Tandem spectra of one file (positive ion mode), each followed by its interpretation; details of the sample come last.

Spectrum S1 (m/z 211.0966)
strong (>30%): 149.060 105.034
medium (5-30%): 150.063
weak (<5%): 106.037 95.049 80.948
Tentatively 2-(2-Hydroxyethoxy)ethyl benzoate, O=C(OCCOCCO)c1ccccc1 or a related isomer (C11H14O4, [M+H]+). Likely class: Benzene and substituted derivatives. Confidence 0.52. RT = 1.1 min.
Chance of each structure for C11H14O4 [M+H]+: 0.44 2-(2-Hydroxyethoxy)ethyl benzoate, O=C(OCCOCCO)c1ccccc1; 0.56 something else
Peak formulas, by exact mass: 149.060 = C9H9O2+; 105.034 = C7H5O+

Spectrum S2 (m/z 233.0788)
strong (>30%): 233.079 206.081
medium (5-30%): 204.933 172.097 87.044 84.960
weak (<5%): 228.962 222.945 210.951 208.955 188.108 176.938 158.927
Ion formula probably C11H14NaO4+. This scan alone may not settle the call. RT = 1.1 min

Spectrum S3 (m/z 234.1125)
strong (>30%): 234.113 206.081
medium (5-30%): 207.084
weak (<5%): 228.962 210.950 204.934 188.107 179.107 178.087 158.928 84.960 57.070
Ion formula probably C13H16NO3+. Confidence 0.60. RT = 1.1 min.
Peak formulas, by exact mass: 234.113 = C13H16NO3+ precursor; 206.081 = C11H12NO3+

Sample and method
Source: Homo sapiens
MS platform: Q Exactive
This injection: run type: standard; method: C18 reverse phase, positive ESI, Q Exactive; extract: ethanol-water (9:1)
